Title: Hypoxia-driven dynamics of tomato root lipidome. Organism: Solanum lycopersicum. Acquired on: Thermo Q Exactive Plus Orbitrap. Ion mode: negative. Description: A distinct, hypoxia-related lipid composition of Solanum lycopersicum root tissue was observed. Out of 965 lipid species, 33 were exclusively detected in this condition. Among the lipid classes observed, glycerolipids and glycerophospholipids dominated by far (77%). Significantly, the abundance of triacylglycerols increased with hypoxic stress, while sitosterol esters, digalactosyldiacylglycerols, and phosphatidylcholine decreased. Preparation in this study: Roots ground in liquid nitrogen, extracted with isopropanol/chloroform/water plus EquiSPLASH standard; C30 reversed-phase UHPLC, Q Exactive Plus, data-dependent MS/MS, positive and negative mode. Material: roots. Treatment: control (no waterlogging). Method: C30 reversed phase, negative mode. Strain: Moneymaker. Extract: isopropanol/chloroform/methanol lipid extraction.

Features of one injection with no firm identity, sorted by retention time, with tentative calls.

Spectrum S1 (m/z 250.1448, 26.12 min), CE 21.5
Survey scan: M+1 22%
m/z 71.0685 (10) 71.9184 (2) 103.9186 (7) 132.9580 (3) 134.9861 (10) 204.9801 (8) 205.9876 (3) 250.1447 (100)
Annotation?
Reads as inorganic or metal-containing ion. A better scan would help confirm this.

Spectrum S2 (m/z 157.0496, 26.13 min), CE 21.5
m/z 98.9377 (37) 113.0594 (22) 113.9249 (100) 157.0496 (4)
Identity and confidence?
Reads as inorganic or metal-containing ion. The spectrum may be mixed.

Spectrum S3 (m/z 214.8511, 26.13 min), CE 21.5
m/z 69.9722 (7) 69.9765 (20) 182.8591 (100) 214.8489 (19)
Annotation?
Reads as inorganic or metal-containing ion. The spectrum may be mixed.

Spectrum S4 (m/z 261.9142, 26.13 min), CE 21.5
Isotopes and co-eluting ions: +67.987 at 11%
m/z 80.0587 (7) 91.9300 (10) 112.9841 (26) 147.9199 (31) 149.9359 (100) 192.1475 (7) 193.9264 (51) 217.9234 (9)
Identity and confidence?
Reads as inorganic or metal-containing ion.

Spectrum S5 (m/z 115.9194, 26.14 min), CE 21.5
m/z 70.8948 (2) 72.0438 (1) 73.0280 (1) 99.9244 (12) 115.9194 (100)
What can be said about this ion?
Reads as inorganic or metal-containing ion.

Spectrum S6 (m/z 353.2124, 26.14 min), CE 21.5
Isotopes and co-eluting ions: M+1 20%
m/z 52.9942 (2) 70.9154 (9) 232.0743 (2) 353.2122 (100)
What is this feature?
Best ion formula, uncertain: C23H29O3-. A better scan would help confirm this.

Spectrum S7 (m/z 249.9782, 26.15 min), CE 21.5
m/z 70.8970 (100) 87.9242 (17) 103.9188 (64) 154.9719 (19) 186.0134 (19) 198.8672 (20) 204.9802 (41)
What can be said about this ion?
Reads as inorganic or metal-containing ion.

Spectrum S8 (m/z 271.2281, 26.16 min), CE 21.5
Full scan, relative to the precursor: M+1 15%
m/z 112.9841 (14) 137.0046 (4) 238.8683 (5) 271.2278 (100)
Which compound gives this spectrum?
Best ion formula, uncertain: C16H31O3-.
